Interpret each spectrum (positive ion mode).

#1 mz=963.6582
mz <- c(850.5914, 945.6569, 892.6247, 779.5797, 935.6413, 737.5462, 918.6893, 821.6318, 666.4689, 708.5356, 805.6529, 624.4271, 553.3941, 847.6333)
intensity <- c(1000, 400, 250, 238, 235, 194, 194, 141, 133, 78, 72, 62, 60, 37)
label <- c("C46H76N9O6+", NA, NA, NA, "C47H85N9O10+•", NA, NA, NA, NA, NA, NA, "C27H58N7O9+", NA, NA)
Annotation: Ion C48H87N10O10+, likely [2M+H]+ of C24H43N5O5; structure open. Another ion of the same compound would help confirm this. RT 329 s.

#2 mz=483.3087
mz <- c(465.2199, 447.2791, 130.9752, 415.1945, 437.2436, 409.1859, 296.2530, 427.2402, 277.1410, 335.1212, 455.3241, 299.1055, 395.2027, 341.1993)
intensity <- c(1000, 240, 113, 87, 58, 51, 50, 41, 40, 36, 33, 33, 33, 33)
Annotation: Composition C30H43O5+; not identified further. This scan alone may not settle the call. Much of the strong signal is not assigned to this ion. RT 329 s.

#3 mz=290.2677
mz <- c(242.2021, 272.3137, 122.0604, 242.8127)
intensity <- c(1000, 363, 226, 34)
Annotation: Ion formula probably C16H36NO3+. This scan alone may not settle the call. Much of the strong signal is not assigned to this ion. RT 331 s.

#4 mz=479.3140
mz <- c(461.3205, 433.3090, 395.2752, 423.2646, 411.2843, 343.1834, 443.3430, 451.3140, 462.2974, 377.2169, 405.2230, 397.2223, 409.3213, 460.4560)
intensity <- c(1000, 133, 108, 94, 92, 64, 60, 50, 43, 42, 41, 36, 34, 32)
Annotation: Ion formula probably C31H43O4+. Another ion of the same compound would help confirm this. Much of the strong signal is not assigned to this ion. RT 331 s.

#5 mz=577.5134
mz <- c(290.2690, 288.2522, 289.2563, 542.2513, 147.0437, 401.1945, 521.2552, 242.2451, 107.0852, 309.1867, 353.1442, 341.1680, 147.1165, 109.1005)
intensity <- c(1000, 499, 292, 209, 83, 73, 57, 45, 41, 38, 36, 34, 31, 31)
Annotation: Tentative formulas, best first: C32H69N2O6+ 0.09. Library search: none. RT 333 s.

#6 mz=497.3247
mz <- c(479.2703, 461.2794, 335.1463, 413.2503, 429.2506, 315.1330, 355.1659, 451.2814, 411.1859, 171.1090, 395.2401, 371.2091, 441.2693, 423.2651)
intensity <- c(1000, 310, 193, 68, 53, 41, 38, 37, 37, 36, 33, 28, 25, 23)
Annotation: Ion formula probably C31H45O5+. This scan alone may not settle the call. Much of the strong signal is not assigned to this ion. RT 333 s.

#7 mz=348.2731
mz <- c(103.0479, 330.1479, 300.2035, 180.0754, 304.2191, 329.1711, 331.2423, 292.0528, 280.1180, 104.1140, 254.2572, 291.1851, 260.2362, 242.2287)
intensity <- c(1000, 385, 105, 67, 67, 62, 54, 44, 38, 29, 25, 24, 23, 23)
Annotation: Ion formula probably C18H38NO5+. This scan alone may not settle the call. Much of the strong signal is not assigned to this ion. RT 335 s.

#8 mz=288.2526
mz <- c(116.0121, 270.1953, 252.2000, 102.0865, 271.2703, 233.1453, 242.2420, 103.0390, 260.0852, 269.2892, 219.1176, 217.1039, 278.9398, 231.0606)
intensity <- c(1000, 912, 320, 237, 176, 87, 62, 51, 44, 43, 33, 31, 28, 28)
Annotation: Ion formula probably C16H34NO3+. Much of the strong signal is not assigned to this ion. RT 337 s.

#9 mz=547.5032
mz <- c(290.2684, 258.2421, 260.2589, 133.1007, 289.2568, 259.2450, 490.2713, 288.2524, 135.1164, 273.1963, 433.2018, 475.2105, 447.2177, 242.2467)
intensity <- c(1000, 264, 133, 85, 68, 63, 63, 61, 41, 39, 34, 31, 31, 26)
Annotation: Fragments with one fitting formula: 133.1007 C10H13+. Tentative formulas, best first: C31H67N2O5+ 0.33. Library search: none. RT 337 s.

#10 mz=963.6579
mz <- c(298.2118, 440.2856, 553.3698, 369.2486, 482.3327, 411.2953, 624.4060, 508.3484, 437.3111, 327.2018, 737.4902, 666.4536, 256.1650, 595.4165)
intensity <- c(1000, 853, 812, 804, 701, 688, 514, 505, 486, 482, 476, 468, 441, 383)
label <- c("C15H28N3O3+", NA, NA, NA, NA, NA, NA, NA, NA, NA, NA, NA, "C12H22N3O3+", NA)
Annotation: Ion C48H87N10O10+, likely [2M+H]+ of C24H43N5O5; structure open. Class: Carboxylic acids and derivatives. Another ion of the same compound would help confirm this. RT 339 s.

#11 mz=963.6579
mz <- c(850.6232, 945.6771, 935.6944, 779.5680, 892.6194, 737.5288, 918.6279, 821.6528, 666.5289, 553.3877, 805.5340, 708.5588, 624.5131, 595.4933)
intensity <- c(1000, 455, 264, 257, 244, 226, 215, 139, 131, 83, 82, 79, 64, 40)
label <- c(NA, NA, NA, NA, "C45H82N9O9+ (C3H5NO lost)", NA, NA, NA, NA, NA, NA, NA, NA, NA)
Annotation: Ion C48H87N10O10+, likely [2M+H]+ of C24H43N5O5; structure open. Class: Carboxylic acids and derivatives. Another ion of the same compound would help confirm this. RT 339 s.

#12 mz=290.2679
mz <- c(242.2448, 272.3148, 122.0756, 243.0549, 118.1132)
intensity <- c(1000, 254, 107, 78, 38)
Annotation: Ion formula probably C16H36NO3+. Much of the strong signal is not assigned to this ion. RT 341 s.

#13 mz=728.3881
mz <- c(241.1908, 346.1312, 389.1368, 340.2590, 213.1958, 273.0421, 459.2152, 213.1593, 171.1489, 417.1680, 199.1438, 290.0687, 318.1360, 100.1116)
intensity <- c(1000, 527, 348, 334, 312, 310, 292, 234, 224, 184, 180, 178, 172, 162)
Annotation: Fragments with one fitting formula: 171.1489 C9H19N2O+, 100.1116 C6H14N+. No formula scored well. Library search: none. RT 341 s.

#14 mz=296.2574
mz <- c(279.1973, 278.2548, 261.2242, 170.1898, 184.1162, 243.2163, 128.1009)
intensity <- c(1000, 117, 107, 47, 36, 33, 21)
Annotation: Composition C18H34NO2+; not identified further. This scan alone may not settle the call. Much of the strong signal is not assigned to this ion. RT 343 s.

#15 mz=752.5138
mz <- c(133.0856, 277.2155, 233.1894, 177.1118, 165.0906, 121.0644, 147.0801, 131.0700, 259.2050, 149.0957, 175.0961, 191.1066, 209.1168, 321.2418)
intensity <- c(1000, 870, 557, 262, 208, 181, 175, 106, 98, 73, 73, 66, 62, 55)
label <- c("C6H13O3+", "C18H29O2+", "C16H25O+", "C8H17O4+", "C10H13O2+", "C8H9O+", "C10H11O+", "C6H11O3+", "C18H27O+", "C10H13O+", "C8H15O4+", "C12H15O2+", "C12H17O3+", "C20H33O3+")
Annotation: Tentatively CC(C)(C)CC(C)(C)c1ccc(OCCOCCOCCOCCOCCOCCOCCOCCOCCOCCOCCOCCO)cc1 or a related isomer (C38H70O13, [M+NH4]+). RT 345 s.
Chance of each structure for C38H70O13 [M+NH4]+: CC(C)(C)CC(C)(C)c1ccc(OCCOCCOCCOCCOCCOCCOCCOCCOCCOCCOCCOCCO)cc1 42% | CCCCCCCCc1ccc(OCCOCCOCCOCCOCCOCCOCCOCCOCCOCCOCCOCCO)cc1 17% | not listed 41%

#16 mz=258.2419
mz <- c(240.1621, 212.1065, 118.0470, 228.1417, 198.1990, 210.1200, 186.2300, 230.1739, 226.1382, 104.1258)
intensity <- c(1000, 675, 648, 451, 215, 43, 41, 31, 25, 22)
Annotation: Ion formula probably C15H32NO2+. Much of the strong signal is not assigned to this ion. RT 347 s.

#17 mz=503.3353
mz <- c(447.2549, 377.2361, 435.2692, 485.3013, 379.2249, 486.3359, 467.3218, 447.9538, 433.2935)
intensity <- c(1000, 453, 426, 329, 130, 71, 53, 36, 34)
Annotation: Composition C30H47O6+; not identified further. This scan alone may not settle the call. Much of the strong signal is not assigned to this ion. RT 347 s.

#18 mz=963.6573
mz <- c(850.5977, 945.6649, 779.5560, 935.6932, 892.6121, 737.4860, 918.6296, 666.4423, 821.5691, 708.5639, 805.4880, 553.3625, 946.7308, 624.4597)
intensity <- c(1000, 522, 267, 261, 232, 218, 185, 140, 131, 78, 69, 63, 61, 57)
label <- c("C44H80N7O9+", NA, NA, NA, "C46H82N7O10+ (C2H5N3 lost)", NA, NA, NA, "C43H77N6O9+", NA, "C38H65N10O9+", NA, NA, NA)
Annotation: Ion formula probably C48H87N10O10+. Another ion of the same compound would help confirm this. RT 348 s.

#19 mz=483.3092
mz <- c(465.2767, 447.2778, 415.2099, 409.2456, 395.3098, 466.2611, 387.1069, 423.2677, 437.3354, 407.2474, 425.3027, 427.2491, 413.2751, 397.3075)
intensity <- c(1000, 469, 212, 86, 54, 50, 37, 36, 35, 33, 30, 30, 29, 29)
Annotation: Composition C30H43O5+; not identified further. This scan alone may not settle the call. Much of the strong signal is not assigned to this ion. RT 349 s.

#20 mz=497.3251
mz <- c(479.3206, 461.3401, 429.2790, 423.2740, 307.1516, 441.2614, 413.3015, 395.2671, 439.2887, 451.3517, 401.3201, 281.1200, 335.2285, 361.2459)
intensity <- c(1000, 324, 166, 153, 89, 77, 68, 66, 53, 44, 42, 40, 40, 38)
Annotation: Composition C31H45O5+; not identified further. This scan alone may not settle the call. RT 353 s.

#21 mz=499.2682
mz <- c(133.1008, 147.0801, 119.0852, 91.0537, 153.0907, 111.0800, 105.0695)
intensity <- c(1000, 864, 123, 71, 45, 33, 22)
label <- c("C10H13+", "C10H11O+", "C9H11+", "C7H7+", "C9H13O2+", NA, NA)
Annotation: Ion formula probably C29H39O7+. RT 353 s.

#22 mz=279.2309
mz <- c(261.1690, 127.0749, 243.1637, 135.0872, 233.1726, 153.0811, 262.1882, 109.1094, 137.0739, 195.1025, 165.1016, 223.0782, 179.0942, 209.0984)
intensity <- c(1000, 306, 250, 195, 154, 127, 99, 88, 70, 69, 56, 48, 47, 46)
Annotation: Ion formula probably C18H31O2+. Much of the strong signal is not assigned to this ion. RT 355 s.

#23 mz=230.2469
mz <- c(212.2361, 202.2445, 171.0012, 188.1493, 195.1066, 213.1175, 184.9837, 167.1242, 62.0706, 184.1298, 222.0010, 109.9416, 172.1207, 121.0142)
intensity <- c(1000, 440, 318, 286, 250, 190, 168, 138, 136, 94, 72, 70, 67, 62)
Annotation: Composition C14H32NO+; not identified further. Much of the strong signal is not assigned to this ion. RT 356 s.

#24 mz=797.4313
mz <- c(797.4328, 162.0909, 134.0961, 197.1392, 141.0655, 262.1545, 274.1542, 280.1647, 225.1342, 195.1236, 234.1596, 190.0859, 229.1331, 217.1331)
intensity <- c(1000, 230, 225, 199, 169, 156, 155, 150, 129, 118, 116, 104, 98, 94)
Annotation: Fragments with one fitting formula: 141.0655 C6H9N2O2+, 134.0961 C9H12N+. No formula scored well. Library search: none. RT 356 s.

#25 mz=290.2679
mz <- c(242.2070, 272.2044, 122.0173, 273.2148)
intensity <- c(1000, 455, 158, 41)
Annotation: Ion formula probably C16H36NO3+. This scan alone may not settle the call. Much of the strong signal is not assigned to this ion. RT 360 s.

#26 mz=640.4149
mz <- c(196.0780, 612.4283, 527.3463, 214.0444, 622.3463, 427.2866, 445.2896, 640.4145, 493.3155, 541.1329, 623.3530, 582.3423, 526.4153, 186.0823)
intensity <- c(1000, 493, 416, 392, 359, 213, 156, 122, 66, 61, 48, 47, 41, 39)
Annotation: Composition C33H58N3O9+; not identified further. This scan alone may not settle the call. RT 361 s.

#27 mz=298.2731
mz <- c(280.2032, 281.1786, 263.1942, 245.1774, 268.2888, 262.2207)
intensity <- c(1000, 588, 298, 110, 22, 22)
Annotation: Ion formula probably C18H36NO2+. Much of the strong signal is not assigned to this ion. RT 361 s.

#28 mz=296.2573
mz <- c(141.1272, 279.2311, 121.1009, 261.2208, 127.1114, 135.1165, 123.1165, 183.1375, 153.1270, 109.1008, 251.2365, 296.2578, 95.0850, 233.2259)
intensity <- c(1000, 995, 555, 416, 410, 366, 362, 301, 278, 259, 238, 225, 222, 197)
label <- c("C9H17O+", "C18H31O2+ (NH3 lost)", "C9H13+", "C18H29O+ (H2O + NH3 lost)", "C8H15O+", "C10H15+", "C9H15+", "C11H19O2+", "C10H17O+", "C8H13+", "C17H31O+ (CH3NO lost)", "C18H34NO2+ (precursor)", "C7H11+", "C17H29+ (CH5NO2 lost)")
Annotation: Composition C18H34NO2+; not identified further. This scan alone may not settle the call. RT 363 s.

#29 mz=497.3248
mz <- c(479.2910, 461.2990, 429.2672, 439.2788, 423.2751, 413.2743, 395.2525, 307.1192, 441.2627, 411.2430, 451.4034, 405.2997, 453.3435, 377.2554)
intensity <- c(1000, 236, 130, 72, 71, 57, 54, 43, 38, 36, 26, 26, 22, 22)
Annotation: Composition C31H45O5+; not identified further. This scan alone may not settle the call. Much of the strong signal is not assigned to this ion. RT 363 s.

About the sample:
Source given for the study: soil microbial community
Instrument: LTQ Orbitrap Velos Pro
Study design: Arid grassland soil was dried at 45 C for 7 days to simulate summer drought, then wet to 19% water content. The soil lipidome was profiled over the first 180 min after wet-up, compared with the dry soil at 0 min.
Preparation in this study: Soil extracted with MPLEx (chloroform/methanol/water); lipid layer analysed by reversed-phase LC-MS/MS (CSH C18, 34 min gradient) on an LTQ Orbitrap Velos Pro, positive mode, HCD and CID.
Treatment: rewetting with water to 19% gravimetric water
Time: 10 min after wet-up
Method: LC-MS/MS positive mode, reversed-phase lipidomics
Material: arid grassland soil
Project: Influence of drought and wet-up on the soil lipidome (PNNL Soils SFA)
Keywords: soil lipidomics, drought, wet-up
